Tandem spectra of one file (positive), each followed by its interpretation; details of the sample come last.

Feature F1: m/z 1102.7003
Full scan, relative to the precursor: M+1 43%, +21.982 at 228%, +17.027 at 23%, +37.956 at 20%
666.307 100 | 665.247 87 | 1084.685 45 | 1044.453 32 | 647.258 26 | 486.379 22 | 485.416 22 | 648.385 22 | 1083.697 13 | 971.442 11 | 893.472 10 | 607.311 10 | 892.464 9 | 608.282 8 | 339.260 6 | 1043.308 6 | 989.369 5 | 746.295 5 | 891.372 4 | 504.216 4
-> Tentatively Aureobasidin A, CCC(C)C1NC(=O)C2CCCN2C(=O)C(Cc2ccccc2)N(C)C(=O)C(Cc2ccccc2)NC(=O)C(C(C)C)N(C)C(=O)C(C(C)CC)OC(=O)C(C(C)(C)O)N(C)C(=O)C(CC(C)C)NC(=O)C(C(C)C)N(C)C1=O or a related isomer (C60H92N8O11, [M+H]+). The selected precursor is its M+1 isotope peak. Confidence 0.52. RT = 277 s Collision energy 35.

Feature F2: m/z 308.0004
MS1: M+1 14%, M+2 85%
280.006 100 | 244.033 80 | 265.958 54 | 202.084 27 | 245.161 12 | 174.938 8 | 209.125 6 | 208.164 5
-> Reads as inorganic or metal-containing ion. This scan alone may not settle the call. Confidence 0.78. RT = 278 s Collision energy 35.

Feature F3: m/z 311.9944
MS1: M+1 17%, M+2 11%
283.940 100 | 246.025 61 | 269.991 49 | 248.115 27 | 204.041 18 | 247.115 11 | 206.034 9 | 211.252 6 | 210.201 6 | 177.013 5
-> Reads as inorganic or metal-containing ion. This scan alone may not settle the call. Confidence 0.78. RT = 279 s Collision energy 35.

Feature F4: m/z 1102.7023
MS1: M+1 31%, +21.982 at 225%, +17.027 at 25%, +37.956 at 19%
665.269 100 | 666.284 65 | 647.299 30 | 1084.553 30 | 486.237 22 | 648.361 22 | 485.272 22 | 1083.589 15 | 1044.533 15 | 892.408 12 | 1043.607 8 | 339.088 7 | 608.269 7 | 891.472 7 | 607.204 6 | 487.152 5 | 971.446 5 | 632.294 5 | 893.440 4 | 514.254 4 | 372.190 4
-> Tentatively Aureobasidin A, CCC(C)C1NC(=O)C2CCCN2C(=O)C(Cc2ccccc2)N(C)C(=O)C(Cc2ccccc2)NC(=O)C(C(C)C)N(C)C(=O)C(C(C)CC)OC(=O)C(C(C)(C)O)N(C)C(=O)C(CC(C)C)NC(=O)C(C(C)C)N(C)C1=O or a related isomer (C60H92N8O11, [M+H]+). The selected precursor is its M+1 isotope peak. Confidence 0.52. RT = 279 s Collision energy 35.

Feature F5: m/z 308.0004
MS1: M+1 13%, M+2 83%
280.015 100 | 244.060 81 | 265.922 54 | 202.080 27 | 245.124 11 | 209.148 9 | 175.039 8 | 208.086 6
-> Reads as inorganic or metal-containing ion. This scan alone may not settle the call. Confidence 0.78. RT = 280 s Collision energy 35.

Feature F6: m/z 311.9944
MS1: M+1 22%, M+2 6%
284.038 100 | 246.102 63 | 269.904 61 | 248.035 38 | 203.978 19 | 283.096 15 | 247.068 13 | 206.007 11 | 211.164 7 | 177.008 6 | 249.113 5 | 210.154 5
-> Reads as inorganic or metal-containing ion. This scan alone may not settle the call. Confidence 0.78. RT = 280 s Collision energy 35.

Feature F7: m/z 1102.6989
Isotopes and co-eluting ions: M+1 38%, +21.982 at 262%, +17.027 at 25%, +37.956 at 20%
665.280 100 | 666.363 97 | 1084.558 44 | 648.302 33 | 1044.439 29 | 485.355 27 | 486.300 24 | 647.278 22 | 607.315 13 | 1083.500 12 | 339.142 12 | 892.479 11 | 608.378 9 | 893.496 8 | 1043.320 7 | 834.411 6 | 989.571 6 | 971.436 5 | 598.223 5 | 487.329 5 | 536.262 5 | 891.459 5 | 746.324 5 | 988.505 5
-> Tentatively Aureobasidin A, CCC(C)C1NC(=O)C2CCCN2C(=O)C(Cc2ccccc2)N(C)C(=O)C(Cc2ccccc2)NC(=O)C(C(C)C)N(C)C(=O)C(C(C)CC)OC(=O)C(C(C)(C)O)N(C)C(=O)C(CC(C)C)NC(=O)C(C(C)C)N(C)C1=O or a related isomer (C60H92N8O11, [M+H]+). The selected precursor is its M+1 isotope peak. Confidence 0.52. RT = 281 s Collision energy 35.

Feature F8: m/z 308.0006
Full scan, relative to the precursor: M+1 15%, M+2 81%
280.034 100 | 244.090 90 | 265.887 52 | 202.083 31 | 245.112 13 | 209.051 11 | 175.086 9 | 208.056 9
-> Reads as inorganic or metal-containing ion. This scan alone may not settle the call. Confidence 0.78. RT = 282 s Collision energy 35.

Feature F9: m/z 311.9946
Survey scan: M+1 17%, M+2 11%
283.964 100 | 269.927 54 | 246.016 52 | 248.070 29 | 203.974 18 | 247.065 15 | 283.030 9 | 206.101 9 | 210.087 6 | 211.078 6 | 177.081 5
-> Reads as inorganic or metal-containing ion. This scan alone may not settle the call. Confidence 0.78. RT = 282 s Collision energy 35.

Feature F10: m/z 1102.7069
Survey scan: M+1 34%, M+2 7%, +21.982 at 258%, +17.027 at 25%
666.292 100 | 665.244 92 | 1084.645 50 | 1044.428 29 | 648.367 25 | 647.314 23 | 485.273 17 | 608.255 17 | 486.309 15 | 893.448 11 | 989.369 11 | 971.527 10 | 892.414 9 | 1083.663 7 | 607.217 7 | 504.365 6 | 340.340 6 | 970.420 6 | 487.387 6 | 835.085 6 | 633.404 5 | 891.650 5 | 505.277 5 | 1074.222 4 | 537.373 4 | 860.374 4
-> Tentatively Aureobasidin A, CCC(C)C1NC(=O)C2CCCN2C(=O)C(Cc2ccccc2)N(C)C(=O)C(Cc2ccccc2)NC(=O)C(C(C)C)N(C)C(=O)C(C(C)CC)OC(=O)C(C(C)(C)O)N(C)C(=O)C(CC(C)C)NC(=O)C(C(C)C)N(C)C1=O or a related isomer (C60H92N8O11, [M+H]+). The selected precursor is its M+1 isotope peak. Confidence 0.52. RT = 283 s Collision energy 35.

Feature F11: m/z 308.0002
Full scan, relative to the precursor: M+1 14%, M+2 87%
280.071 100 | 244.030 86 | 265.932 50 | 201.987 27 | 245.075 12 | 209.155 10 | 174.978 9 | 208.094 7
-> Reads as inorganic or metal-containing ion. This scan alone may not settle the call. Confidence 0.78. RT = 283 s Collision energy 35.

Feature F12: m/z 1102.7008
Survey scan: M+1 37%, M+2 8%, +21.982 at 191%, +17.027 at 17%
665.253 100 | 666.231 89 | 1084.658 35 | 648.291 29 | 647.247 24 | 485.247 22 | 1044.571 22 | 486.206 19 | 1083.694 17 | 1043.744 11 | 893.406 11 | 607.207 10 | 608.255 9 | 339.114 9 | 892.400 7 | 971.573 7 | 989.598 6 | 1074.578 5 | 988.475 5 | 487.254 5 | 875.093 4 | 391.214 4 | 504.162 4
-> Tentatively Aureobasidin A, CCC(C)C1NC(=O)C2CCCN2C(=O)C(Cc2ccccc2)N(C)C(=O)C(Cc2ccccc2)NC(=O)C(C(C)C)N(C)C(=O)C(C(C)CC)OC(=O)C(C(C)(C)O)N(C)C(=O)C(CC(C)C)NC(=O)C(C(C)C)N(C)C1=O or a related isomer (C60H92N8O11, [M+H]+). The selected precursor is its M+1 isotope peak. Confidence 0.52. RT = 284 s Collision energy 35.

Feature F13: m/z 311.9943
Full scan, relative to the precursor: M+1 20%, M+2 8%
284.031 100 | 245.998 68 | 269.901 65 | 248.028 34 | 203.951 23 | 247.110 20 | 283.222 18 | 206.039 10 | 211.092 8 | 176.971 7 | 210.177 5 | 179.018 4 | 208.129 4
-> Reads as inorganic or metal-containing ion. This scan alone may not settle the call. Confidence 0.78. RT = 285 s Collision energy 35.

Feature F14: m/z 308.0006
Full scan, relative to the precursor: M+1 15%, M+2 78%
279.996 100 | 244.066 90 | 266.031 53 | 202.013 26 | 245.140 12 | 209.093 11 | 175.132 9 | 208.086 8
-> Reads as inorganic or metal-containing ion. This scan alone may not settle the call. Confidence 0.78. RT = 286 s Collision energy 35.

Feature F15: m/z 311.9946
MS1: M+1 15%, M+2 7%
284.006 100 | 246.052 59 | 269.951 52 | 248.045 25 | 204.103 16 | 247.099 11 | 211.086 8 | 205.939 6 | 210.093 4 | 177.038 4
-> Reads as inorganic or metal-containing ion. This scan alone may not settle the call. Confidence 0.78. RT = 287 s Collision energy 35.

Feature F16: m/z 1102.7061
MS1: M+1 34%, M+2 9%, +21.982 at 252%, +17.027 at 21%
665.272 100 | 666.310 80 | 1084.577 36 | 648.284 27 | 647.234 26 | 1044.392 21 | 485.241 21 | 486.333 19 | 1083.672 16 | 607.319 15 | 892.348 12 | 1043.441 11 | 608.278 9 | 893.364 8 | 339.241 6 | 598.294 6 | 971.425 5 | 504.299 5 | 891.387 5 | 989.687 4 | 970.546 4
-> Tentatively Aureobasidin A, CCC(C)C1NC(=O)C2CCCN2C(=O)C(Cc2ccccc2)N(C)C(=O)C(Cc2ccccc2)NC(=O)C(C(C)C)N(C)C(=O)C(C(C)CC)OC(=O)C(C(C)(C)O)N(C)C(=O)C(CC(C)C)NC(=O)C(C(C)C)N(C)C1=O or a related isomer (C60H92N8O11, [M+H]+). The selected precursor is its M+1 isotope peak. Confidence 0.52. RT = 287 s Collision energy 35.

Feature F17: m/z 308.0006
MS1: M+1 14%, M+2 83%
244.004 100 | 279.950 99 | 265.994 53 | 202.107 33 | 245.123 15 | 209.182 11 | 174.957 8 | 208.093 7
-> Reads as inorganic or metal-containing ion. This scan alone may not settle the call. Confidence 0.78. RT = 288 s Collision energy 35.

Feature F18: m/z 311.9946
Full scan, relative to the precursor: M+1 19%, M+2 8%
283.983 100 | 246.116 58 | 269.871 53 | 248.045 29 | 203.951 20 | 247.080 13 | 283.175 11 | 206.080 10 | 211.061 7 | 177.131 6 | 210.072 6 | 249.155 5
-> Reads as inorganic or metal-containing ion. This scan alone may not settle the call. Confidence 0.78. RT = 289 s Collision energy 35.

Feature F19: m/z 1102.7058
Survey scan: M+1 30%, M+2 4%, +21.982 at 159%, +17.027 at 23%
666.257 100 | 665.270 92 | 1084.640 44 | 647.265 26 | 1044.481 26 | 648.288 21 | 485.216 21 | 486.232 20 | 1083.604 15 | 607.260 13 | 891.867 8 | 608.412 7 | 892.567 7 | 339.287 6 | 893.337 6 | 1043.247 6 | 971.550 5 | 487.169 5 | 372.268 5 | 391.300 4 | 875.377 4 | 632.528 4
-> Tentatively Aureobasidin A, CCC(C)C1NC(=O)C2CCCN2C(=O)C(Cc2ccccc2)N(C)C(=O)C(Cc2ccccc2)NC(=O)C(C(C)C)N(C)C(=O)C(C(C)CC)OC(=O)C(C(C)(C)O)N(C)C(=O)C(CC(C)C)NC(=O)C(C(C)C)N(C)C1=O or a related isomer (C60H92N8O11, [M+H]+). The selected precursor is its M+1 isotope peak. Confidence 0.52. RT = 289 s Collision energy 35.

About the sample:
Organism listed for the study: Brassica oleracea var. capitata
MS platform: LTQ-FT (Thermo Fisher Scientific)
Run details: tissue: leaf; organism: Brassica oleracea var. capitata; cultivar: K7-705
Dataset: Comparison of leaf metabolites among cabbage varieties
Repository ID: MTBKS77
